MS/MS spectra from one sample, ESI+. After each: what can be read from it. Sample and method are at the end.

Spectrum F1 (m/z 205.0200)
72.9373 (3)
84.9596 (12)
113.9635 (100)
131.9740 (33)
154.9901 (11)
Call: Likely inorganic or metal-containing ion. Confidence 0.80. RT 7.1 min.

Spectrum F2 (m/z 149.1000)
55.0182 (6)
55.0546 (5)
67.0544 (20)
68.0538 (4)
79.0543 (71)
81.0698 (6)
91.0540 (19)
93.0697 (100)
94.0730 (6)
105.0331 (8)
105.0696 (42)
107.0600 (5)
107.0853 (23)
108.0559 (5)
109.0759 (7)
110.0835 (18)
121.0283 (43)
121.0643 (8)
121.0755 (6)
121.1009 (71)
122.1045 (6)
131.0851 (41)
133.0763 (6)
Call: No annotation. RT 7.4 min.

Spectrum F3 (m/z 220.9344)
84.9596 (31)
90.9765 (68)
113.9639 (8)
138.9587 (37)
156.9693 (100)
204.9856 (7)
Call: Likely inorganic or metal-containing ion. Confidence 0.80. RT 7.6 min.

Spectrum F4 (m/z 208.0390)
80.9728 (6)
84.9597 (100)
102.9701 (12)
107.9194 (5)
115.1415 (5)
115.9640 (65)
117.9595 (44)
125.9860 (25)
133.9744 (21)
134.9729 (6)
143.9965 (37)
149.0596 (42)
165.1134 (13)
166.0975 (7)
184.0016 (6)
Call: Likely inorganic or metal-containing ion. Confidence 0.80. RT 7.7 min.

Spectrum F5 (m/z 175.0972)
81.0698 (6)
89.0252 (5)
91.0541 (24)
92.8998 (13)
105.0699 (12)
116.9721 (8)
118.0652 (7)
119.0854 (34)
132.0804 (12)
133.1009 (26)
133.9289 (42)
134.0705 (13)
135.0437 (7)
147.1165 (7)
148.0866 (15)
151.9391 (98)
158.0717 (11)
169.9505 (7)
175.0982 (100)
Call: Best ion formula, uncertain: C9H11N4+. This spectrum alone may not be enough to confirm it. RT 7.7 min.

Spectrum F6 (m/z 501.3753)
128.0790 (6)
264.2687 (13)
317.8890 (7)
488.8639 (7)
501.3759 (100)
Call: Best ion formula, uncertain: C26H54NaO7+. Another ion of the same compound would help confirm this. RT 7.8 min.

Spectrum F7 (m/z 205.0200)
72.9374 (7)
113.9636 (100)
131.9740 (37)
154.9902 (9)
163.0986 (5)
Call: Likely inorganic or metal-containing ion. Confidence 0.80. RT 7.8 min.

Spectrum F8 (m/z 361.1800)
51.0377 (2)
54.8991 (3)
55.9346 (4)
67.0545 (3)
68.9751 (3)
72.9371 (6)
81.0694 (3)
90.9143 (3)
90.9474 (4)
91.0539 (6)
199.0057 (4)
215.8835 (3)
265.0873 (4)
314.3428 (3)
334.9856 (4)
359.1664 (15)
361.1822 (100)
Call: Best ion formula, uncertain: C19H30NaO3S+. Another ion of the same compound would help confirm this. RT 8.1 min.

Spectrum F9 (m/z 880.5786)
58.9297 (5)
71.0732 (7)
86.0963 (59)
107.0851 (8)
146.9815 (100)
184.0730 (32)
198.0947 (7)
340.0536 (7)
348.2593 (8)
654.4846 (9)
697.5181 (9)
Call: Probably PC 42:8, C50H84NO8P, as [M+Na]+. Confidence 0.76. RT 8.3 min.
Annotated peaks: m/z 86.0963 C5H12N+; m/z 107.0851 C8H11+; m/z 146.9815 C2H5NaO4P+

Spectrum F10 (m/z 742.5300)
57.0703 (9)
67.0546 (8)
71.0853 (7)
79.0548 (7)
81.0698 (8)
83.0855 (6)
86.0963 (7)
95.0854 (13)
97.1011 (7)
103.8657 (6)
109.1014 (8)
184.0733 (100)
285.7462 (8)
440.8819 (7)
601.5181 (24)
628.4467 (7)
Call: By mass alone: 109.1014 C8H13+, 97.1011 C7H13+, 95.0854 C7H11+, 86.0963 C5H12N+, 83.0855 C6H11+, 81.0698 C6H9+, 71.0853 C5H11+, 67.0546 C5H7+, 57.0703 C4H9+. RT 8.7 min.

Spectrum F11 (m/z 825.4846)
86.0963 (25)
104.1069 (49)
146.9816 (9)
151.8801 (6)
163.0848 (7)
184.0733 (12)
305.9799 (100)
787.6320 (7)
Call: By mass alone: 104.1069 C5H14NO+, 86.0963 C5H12N+. RT 8.9 min.

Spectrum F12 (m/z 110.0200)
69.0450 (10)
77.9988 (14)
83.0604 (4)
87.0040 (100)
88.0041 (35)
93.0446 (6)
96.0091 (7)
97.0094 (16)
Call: Not annotated. RT 9.0 min.

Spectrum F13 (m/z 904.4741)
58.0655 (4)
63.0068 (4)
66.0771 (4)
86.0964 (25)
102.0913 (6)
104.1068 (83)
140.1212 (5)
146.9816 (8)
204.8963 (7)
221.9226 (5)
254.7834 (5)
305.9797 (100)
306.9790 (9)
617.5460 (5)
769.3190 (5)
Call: By mass alone: 104.1068 C5H14NO+, 102.0913 C5H12NO+, 86.0964 C5H12N+. RT 9.1 min.

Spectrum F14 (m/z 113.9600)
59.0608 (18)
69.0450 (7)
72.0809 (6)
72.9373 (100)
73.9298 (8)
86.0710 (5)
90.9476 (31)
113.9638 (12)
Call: Likely inorganic or metal-containing ion. This scan alone may not settle the call. Confidence 0.78. RT 9.1 min.

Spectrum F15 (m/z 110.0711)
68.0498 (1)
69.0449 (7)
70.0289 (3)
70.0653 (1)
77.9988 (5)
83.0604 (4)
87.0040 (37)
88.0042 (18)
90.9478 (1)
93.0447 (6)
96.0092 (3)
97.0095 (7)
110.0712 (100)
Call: Best ion formula, uncertain: C5H8N3+. This spectrum alone may not be enough to confirm it. RT 9.2 min.

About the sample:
Source: Mus musculus
Instrument: Q Exactive
Preparation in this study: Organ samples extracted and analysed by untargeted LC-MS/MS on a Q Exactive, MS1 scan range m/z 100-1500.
Sex: female
Material: brain
Title: ABX 3D Mouse Plates 22-28
Accession: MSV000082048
